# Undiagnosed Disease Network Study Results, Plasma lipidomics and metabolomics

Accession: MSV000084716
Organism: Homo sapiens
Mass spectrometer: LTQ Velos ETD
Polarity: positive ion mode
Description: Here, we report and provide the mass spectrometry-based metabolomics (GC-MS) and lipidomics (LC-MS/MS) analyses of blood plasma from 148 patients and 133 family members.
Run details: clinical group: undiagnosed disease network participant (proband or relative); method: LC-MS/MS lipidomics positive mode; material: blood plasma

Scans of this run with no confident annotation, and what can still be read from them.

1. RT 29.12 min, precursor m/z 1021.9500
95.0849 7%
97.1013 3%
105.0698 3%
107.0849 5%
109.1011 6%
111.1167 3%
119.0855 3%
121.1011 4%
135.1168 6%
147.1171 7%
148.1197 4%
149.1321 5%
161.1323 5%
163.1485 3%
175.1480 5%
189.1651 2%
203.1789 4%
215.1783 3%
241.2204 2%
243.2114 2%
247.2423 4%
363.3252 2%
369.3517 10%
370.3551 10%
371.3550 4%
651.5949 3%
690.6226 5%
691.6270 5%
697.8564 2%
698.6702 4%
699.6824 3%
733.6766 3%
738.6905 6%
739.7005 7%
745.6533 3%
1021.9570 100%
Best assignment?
Small ions: 163.1485 C12H19+, 161.1323 C12H17+, 149.1321 C11H17+, 147.1171 C11H15+, 135.1168 C10H15+, 121.1011 C9H13+, 119.0855 C9H11+, 111.1167 C8H15+, 109.1011 C8H13+, 107.0849 C8H11+, 105.0698 C8H9+, 97.1013 C7H13+, 95.0849 C7H11+.

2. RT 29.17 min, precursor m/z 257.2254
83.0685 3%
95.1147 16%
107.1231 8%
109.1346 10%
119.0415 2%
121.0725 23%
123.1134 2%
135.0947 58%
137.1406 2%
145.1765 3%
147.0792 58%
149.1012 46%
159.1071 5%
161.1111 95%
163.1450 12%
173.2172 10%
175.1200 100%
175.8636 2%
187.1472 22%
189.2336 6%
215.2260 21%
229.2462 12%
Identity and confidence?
Ion formula C19H29+; adduct and structure open. This scan alone may not settle the call. Some main peaks are unassigned, so the spectrum may be mixed.

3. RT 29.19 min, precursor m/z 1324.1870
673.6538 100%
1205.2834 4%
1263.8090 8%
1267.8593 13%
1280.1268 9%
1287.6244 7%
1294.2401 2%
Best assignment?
Ion formula C90H156NaO4+; adduct and structure open. Another ion of the same compound would help confirm this. Some main peaks are unassigned, so the spectrum may be mixed.

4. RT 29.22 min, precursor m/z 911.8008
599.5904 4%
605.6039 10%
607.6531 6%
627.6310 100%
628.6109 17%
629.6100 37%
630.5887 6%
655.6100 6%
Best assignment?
Ion formula C57H108NaO6+; adduct and structure open. This scan alone may not settle the call.

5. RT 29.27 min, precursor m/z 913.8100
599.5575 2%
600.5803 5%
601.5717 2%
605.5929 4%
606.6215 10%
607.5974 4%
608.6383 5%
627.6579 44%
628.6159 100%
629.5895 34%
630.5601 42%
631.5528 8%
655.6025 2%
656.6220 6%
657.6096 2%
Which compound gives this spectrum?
Best ion formula, uncertain: C57H108NaO6+.

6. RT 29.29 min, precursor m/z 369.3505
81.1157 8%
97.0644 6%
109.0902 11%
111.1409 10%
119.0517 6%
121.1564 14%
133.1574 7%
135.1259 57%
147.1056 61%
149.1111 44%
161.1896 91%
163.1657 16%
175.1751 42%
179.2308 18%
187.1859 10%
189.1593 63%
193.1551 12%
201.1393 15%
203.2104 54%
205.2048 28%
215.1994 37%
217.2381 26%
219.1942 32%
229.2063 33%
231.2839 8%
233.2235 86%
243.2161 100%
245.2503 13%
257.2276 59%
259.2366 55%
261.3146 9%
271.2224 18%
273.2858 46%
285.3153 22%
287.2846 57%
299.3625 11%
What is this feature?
Best ion formula, uncertain: C27H45+. This scan alone may not settle the call. Some main peaks are unassigned, so the spectrum may be mixed.

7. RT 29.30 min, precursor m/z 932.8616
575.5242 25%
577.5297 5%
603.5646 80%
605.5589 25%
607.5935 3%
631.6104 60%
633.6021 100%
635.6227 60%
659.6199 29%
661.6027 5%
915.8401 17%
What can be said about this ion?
Best ion formula, uncertain: C59H114NO6+.

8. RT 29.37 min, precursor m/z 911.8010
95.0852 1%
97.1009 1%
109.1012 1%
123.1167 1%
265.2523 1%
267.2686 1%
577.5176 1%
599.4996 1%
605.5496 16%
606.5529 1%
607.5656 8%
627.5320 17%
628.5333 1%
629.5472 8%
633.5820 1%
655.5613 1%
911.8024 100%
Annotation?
Likely formula C57H108O6 ([M+Na]+, ion C57H108NaO6+). Class: Glycerolipids.
Peak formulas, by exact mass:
  95.0852 = C7H11+
  97.1009 = C7H13+
  109.1012 = C8H13+
  123.1167 = C9H15+
  265.2523 = C18H33O+
  267.2686 = C18H35O+
  599.4996 = C37H68NaO4+
  627.5320 = C39H72NaO4+
  633.5820 = C41H77O4+
  911.8024 = C57H108NaO6+ precursor

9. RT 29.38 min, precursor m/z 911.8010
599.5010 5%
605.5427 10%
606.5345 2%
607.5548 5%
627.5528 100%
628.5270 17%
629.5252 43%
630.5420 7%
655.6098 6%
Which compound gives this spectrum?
Likely formula C57H108O6 ([M+Na]+, ion C57H108NaO6+). Class: Glycerolipids. This scan alone may not settle the call.
Peak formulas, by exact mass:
  599.5010 = C37H68NaO4+
  627.5528 = C38H75O6+

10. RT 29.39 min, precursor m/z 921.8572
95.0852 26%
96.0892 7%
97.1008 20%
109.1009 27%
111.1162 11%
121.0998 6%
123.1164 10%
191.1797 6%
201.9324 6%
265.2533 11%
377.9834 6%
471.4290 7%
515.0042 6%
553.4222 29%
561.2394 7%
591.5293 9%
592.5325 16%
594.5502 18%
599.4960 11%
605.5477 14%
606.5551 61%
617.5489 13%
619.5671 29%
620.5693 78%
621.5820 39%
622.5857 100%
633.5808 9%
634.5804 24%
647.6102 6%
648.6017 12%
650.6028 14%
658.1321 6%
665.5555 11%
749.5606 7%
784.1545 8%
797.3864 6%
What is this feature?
Best ion formula, uncertain: C57H113N2O6+. Another ion of the same compound would help confirm this.

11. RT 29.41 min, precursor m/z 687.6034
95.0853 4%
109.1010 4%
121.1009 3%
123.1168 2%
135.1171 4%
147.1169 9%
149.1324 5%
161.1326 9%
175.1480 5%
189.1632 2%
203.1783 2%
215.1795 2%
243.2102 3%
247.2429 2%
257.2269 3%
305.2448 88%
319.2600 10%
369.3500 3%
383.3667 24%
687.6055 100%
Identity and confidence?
[M+Na]+ of C46H80O2; probably SE 28:1/18:1, CCCCCCCCC=CCCCCCCCC(=O)OC1CCC2(C)C(=CCC3C2CCC2(C)C(C(C)CCC(C)C(C)C)CCC32)C1 or a near isomer. Class: Steroids and steroid derivatives.
Possible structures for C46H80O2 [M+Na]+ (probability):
  SE 28:1/18:1, CCCCCCCCC=CCCCCCCCC(=O)OC1CCC2(C)C(=CCC3C2CCC2(C)C(C(C)CCC(C)C(C)C)CCC32)C1, p=0.30
  CCCCCCCCC=CCCCCCCCC(=O)OC1CCC2(C)C(=CCC3C2CCC2(C)C(C(C)CCCC(C)CC)CCC32)C1, p=0.03
  none of these, p=0.67
Peak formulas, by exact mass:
  95.0853 = C7H11+
  109.1010 = C8H13+
  135.1171 = C10H15+
  147.1169 = C11H15+
  149.1324 = C11H17+
  161.1326 = C12H17+
  175.1480 = C13H19+
  305.2448 = C18H34NaO2+
  319.2600 = C19H36NaO2+
  383.3667 = C28H47+
  687.6055 = C46H80NaO2+ precursor

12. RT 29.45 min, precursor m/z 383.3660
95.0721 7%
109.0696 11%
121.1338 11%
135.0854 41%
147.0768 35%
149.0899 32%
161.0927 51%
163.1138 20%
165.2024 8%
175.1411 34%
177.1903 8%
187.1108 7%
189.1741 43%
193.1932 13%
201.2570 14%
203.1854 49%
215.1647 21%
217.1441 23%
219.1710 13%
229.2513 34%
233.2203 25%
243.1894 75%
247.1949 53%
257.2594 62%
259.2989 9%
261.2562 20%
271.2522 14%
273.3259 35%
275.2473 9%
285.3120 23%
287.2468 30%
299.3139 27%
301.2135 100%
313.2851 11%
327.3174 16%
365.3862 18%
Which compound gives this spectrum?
Ion formula C28H47+; adduct and structure open. This scan alone may not settle the call. Some main peaks are unassigned, so the spectrum may be mixed.

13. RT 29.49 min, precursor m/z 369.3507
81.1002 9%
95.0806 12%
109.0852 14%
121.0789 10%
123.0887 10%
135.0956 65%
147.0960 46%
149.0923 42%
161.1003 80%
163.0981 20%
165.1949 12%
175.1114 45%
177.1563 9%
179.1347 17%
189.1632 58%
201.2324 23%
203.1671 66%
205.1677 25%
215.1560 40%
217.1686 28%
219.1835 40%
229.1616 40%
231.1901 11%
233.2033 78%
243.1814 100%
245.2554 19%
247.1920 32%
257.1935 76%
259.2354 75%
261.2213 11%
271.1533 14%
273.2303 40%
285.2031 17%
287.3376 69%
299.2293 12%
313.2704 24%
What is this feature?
Best ion formula, uncertain: C27H45+. This scan alone may not settle the call. Some main peaks are unassigned, so the spectrum may be mixed.

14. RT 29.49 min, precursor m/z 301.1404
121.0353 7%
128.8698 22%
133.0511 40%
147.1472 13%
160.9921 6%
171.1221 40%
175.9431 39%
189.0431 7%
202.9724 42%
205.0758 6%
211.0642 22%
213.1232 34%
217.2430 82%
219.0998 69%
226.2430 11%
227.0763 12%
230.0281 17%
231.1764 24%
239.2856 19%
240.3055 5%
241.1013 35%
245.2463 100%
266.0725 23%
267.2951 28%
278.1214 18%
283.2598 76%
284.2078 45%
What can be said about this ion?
Best ion formula, uncertain: C16H22NaO4+. This scan alone may not settle the call. Some main peaks are unassigned, so the spectrum may be mixed.

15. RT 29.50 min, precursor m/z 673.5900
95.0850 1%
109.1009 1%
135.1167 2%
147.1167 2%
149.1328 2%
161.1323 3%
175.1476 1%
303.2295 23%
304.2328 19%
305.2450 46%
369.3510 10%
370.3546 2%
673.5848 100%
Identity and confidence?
Tentatively the lipid CE 18:1 (C45H78O2, [M+Na]+).
Peak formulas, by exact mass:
  147.1167 = C11H15+
  161.1323 = C12H17+
  303.2295 = C18H32NaO2+
  305.2450 = C18H34NaO2+
  369.3510 = C27H45+
  673.5848 = C45H78NaO2+ precursor
